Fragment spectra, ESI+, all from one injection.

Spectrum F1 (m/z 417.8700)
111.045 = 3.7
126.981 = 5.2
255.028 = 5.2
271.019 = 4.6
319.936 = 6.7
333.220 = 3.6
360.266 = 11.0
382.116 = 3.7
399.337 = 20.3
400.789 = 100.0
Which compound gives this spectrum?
Likely inorganic or metal-containing ion. A better scan would help confirm this. (p = 0.78). RT = 0.8 min

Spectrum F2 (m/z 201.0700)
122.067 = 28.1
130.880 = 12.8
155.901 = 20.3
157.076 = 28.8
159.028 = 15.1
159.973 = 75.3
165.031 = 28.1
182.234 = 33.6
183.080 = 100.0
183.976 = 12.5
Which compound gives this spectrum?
Formula: undetermined. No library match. RT = 3.0 min

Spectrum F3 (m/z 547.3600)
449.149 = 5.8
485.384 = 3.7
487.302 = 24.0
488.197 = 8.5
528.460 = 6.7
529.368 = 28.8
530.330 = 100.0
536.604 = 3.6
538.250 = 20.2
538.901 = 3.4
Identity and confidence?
Ranked ion formulas (unconfirmed): C27H51N2O9+ 0.50. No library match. RT = 6.1 min

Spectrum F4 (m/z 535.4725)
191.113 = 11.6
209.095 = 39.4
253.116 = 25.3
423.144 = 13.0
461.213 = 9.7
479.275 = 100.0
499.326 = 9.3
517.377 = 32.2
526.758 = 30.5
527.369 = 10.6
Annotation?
Composition C34H63O4+; not identified further. A better scan would help confirm this. Much of the strong signal is not assigned to this ion. RT = 13.3 min

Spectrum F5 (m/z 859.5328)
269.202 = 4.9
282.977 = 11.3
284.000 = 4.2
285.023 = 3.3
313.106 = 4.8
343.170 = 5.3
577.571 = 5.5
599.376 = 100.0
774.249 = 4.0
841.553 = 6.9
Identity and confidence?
Ion formula probably C50H76NaO10+. (p = 0.56). RT = 14.8 min.
Peak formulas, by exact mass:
  577.571 C42H73+
  343.170 C24H23O2+
  313.106 C18H17O5+

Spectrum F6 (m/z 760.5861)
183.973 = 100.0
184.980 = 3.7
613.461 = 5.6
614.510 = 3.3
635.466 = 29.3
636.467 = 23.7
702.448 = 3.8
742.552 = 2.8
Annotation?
Ion formula probably C42H83NO8P+. A better scan would help confirm this. Much of the strong signal is not assigned to this ion. RT = 21.8 min

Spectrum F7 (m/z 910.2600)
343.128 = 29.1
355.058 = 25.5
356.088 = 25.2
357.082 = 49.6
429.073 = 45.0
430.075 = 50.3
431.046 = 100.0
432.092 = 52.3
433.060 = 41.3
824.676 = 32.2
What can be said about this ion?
Ion formula probably C40H48NO23+. (p = 0.59). RT = 24.0 min.
Peak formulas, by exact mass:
  433.060 C16H17O14+
  432.092 C20H18NO10+
  431.046 C16H15O14+
  430.075 C17H18O13+•
  429.073 C10H21O18+
  357.082 C15H17O10+
  356.088 C19H16O7+•

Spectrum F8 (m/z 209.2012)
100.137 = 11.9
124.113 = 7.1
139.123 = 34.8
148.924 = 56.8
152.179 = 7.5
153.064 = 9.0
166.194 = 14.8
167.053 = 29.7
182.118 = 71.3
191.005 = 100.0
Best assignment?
Mass differences fit HNCO to 166.194. By mass alone: 139.123 C8H15N2+. Formula: undetermined. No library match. RT = 32.7 min

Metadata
Instrument: LTQ Velos ETD
Run type: pooled QC
Method: LC-MS/MS lipidomics positive mode
Project: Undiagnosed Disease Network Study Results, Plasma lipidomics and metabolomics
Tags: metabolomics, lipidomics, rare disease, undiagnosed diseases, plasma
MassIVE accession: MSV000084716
